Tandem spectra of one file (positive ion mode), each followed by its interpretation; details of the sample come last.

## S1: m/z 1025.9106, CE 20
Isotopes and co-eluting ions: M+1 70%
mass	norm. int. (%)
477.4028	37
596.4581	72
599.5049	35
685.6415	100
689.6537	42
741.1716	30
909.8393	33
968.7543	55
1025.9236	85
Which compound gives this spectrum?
Ion formula probably C65H121N2O6+. Another ion of the same compound would help confirm this. Confidence 0.79. Retention 10.5 min.
Annotated peaks: m/z 685.6415 C41H85N2O5+ | m/z 689.6537 C44H85N2O3+ | m/z 1025.9236 C65H121N2O6+ precursor

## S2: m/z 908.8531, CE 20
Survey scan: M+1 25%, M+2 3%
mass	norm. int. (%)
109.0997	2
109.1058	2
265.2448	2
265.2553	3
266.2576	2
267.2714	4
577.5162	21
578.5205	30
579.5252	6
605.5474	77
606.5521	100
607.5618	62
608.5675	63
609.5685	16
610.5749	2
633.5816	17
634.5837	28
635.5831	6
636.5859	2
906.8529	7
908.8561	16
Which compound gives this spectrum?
Composition C57H112NO6+; not identified further. What was isolated is the M+2 isotope of that ion. Retention 10.1 min.

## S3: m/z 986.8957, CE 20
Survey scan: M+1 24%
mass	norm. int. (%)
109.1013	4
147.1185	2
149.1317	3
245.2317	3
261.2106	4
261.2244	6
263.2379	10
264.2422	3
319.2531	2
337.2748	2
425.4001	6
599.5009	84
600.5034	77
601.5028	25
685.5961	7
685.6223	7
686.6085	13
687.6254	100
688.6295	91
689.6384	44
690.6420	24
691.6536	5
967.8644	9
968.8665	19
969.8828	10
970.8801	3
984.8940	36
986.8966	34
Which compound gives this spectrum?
Composition C63H118NO6+; not identified further. Likely class: Glycerolipids. What was isolated is the M+2 isotope of that ion. Confidence 0.91. Retention 10.5 min.

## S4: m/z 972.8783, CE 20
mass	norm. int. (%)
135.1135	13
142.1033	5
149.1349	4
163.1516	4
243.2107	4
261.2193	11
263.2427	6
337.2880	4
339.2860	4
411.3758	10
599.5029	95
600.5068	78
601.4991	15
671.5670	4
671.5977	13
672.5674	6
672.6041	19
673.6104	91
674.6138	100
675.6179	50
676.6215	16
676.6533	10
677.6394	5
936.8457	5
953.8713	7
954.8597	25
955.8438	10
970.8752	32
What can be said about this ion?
Ion formula probably C62H116NO6+. What was isolated is the M+2 isotope of that ion. Confidence 0.82. Retention 10.3 min.

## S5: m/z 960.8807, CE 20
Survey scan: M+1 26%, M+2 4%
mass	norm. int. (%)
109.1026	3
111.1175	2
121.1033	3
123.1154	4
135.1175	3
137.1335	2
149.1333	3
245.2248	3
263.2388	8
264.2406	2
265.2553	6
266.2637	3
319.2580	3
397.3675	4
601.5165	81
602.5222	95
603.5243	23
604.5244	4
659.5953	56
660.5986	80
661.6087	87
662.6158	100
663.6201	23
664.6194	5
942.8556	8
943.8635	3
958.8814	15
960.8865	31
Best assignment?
Composition C61H116NO6+; not identified further. What was isolated is the M+2 isotope of that ion. Retention 10.3 min.

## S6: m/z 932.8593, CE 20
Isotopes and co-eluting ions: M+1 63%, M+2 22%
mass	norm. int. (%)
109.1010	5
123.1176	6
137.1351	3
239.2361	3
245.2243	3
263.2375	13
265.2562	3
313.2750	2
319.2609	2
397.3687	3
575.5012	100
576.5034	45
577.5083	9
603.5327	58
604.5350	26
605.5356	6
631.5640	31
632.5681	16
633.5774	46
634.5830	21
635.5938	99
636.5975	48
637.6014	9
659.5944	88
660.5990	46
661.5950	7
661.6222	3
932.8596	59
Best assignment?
Composition C59H114NO6+; not identified further. Likely class: Glycerolipids. This scan alone may not settle the call. Confidence 0.97. Retention 10.3 min.
Annotated peaks: m/z 109.1010 C8H13+ | m/z 123.1176 C9H15+ | m/z 263.2375 C18H31O+ | m/z 575.5012 C37H67O4+ | m/z 603.5327 C39H71O4+ | m/z 631.5640 C41H75O4+ | m/z 635.5938 C41H79O4+ | m/z 659.5944 C43H79O4+ | m/z 660.5990 C42H78NO4+ | m/z 932.8596 C59H114NO6+ precursor

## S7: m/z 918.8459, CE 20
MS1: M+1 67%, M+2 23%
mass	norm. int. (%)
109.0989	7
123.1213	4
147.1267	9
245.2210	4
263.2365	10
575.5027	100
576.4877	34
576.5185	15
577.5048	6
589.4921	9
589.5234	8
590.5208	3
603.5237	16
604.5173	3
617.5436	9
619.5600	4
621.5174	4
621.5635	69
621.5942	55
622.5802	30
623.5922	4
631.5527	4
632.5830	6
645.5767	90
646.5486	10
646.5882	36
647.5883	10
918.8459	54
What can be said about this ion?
Composition C58H112NO6+; not identified further. This scan alone may not settle the call. Retention 10.0 min.

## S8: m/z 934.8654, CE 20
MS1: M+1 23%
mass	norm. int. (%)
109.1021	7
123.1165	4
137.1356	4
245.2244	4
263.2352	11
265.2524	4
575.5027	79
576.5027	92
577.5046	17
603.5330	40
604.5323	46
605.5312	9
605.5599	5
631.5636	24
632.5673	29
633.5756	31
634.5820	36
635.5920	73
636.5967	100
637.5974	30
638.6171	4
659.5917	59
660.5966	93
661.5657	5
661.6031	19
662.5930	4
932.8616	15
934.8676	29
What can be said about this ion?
Composition C59H114NO6+; not identified further. Likely class: Glycerolipids. What was isolated is the M+2 isotope of that ion. Confidence 0.96. Retention 10.3 min.

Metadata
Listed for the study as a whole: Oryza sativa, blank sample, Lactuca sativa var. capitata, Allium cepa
Instrument: Waters Xevo G2 Q-Tof
Run details: bio material: MAFF:JP28856; organism: Glycine max; biomaterial provider: NARO Genebank
Title: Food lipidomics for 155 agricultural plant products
